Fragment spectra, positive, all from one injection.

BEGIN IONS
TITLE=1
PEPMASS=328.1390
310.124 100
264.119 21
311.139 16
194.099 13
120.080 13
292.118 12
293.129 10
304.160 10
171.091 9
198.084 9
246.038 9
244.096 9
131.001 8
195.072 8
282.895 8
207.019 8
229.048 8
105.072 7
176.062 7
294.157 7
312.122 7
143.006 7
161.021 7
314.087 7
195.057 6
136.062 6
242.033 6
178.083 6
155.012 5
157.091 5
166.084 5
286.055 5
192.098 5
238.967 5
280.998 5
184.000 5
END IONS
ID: Best ion formula, uncertain: C15H22NO7+. Elutes at 33 s.

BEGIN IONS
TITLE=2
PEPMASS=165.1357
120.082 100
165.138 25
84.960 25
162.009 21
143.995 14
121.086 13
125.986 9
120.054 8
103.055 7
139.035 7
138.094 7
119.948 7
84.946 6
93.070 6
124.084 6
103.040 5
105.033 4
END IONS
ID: No formula scored well. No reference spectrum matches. Elutes at 37 s.

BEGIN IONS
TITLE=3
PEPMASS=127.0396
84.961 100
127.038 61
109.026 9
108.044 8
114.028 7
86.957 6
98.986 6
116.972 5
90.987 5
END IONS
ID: Best ion formula, uncertain: C6H7O3+. Some main peaks are unassigned, so the spectrum may be mixed. Elutes at 39 s.

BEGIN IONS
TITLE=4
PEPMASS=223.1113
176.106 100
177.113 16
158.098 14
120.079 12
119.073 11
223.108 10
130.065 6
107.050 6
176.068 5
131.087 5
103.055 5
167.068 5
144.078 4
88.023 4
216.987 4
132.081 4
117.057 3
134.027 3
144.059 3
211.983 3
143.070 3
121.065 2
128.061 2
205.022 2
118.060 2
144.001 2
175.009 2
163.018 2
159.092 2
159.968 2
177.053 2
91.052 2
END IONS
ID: Low-mass fragments fit 158.098 C11H12N+, 131.087 C10H11+. No formula scored well. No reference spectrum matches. Elutes at 39 s.

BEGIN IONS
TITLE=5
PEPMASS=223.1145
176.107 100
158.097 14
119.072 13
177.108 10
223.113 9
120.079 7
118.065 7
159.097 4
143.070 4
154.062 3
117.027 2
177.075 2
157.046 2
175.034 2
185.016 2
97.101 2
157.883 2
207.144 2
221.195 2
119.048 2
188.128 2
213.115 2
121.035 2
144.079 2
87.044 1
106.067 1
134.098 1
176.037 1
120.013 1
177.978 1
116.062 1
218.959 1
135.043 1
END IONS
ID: No formula scored well. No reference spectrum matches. Elutes at 40 s.

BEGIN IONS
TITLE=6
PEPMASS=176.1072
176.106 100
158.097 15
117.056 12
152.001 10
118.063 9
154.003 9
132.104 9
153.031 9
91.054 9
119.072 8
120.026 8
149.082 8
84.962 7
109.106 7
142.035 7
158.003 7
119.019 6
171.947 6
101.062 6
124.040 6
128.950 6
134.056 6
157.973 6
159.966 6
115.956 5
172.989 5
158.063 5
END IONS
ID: Likely formula C11H13NO ([M+H]+, ion C11H14NO+). Elutes at 42 s.

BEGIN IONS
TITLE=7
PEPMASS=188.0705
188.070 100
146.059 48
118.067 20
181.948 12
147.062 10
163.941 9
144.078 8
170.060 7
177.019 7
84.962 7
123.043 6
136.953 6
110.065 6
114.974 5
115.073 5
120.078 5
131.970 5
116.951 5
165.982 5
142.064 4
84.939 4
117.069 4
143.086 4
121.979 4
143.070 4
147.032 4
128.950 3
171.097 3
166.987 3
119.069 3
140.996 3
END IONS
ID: Composition C11H10NO2+; not identified further. Elutes at 54 s.

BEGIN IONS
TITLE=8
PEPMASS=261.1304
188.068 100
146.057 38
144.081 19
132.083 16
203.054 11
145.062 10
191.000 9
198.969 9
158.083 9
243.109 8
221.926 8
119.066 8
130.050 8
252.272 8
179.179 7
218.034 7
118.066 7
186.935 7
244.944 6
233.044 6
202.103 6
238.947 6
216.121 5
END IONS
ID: No formula scored well. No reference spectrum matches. Elutes at 81 s.

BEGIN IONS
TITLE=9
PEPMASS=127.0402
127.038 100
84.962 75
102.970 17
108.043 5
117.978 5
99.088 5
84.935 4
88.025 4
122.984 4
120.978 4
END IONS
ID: Reads as inorganic or metal-containing ion. Elutes at 82 s.

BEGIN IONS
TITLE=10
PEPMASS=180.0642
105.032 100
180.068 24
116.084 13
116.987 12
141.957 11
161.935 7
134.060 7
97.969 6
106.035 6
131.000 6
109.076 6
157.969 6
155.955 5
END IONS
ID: Best ion formula, uncertain: C9H10NO3+. Class: Benzene and substituted derivatives. A better scan would help confirm this. Elutes at 87 s.
Assigned peaks: 105.032 = C7H5O+; 134.060 = C8H8NO+; 180.068 = precursor

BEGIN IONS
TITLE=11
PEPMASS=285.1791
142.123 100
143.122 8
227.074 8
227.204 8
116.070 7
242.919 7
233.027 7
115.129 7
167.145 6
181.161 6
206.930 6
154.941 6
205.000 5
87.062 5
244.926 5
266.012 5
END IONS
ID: Likely formula C14H24N2O4 ([M+H]+, ion C14H25N2O4+). A better scan would help confirm this. Elutes at 100 s.
Assigned peaks: 116.070 = C5H10NO2+; 142.123 = C8H16NO+

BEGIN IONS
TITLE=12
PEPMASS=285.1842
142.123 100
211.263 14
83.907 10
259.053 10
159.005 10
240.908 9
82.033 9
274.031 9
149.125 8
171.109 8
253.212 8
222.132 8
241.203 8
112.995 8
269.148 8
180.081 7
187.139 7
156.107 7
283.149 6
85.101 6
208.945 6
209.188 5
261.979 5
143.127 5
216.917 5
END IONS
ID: Low-mass fragments fit 85.101 C6H13+. No formula scored well. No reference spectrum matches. Elutes at 102 s.

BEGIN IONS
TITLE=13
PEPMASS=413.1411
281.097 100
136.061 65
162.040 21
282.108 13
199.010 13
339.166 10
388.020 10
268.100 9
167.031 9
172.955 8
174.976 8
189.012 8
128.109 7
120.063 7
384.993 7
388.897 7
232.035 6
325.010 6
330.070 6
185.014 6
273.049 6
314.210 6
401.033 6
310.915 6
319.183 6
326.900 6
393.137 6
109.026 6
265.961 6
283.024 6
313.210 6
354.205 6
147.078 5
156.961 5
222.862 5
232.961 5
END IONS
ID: [M+H]+ of C15H20N6O8; probably N6-Threonylcarbamoyladenosine, CC(O)C(NC(=O)Nc1ncnc2c1ncn2C1OC(CO)C(O)C1O)C(=O)O or a near isomer. Class: Purine nucleosides. Elutes at 113 s.
Assigned peaks: 199.010 = C5H3N4O5+; 232.035 = C10H6N3O4+; 282.108 = C12H16N3O5+
Ranked candidates for C15H20N6O8 [M+H]+: N6-Threonylcarbamoyladenosine, CC(O)C(NC(=O)Nc1ncnc2c1ncn2C1OC(CO)C(O)C1O)C(=O)O, p=47%; CC(O)C(NC(=O)Nc1ncnc2c1ncn2C1(CO)OCC(O)C1O)C(=O)O, p=7%; CC(O)C(NC(=O)Nc1ncnc2c1ncn2C1(O)COC(CO)C1O)C(=O)O, p=6%; not listed, p=40%

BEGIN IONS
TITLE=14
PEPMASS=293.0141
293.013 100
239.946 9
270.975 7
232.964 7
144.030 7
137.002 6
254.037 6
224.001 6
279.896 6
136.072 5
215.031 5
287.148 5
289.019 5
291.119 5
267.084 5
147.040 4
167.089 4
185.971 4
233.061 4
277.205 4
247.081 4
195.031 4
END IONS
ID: Best ion formula, uncertain: C9H10N4NaO2S2+. Elutes at 134 s.

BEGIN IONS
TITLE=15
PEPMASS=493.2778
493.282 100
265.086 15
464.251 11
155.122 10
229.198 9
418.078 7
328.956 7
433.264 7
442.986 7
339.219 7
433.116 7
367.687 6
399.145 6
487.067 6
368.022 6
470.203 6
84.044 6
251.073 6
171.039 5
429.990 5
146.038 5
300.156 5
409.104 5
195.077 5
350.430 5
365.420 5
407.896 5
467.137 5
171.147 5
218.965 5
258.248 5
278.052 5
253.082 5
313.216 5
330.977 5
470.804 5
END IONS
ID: Best ion formula, uncertain: C28H37N4O4+. A better scan would help confirm this. Elutes at 146 s.

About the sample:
Organism: Homo sapiens
Instrument: impact
Study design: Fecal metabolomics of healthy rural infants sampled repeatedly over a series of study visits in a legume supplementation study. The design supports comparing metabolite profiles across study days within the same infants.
Time: day 6
Material: feces
Clinical group: healthy
Extract: ethanol-water (9:1)
Method: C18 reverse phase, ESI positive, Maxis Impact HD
Project: Malawi Legume Study
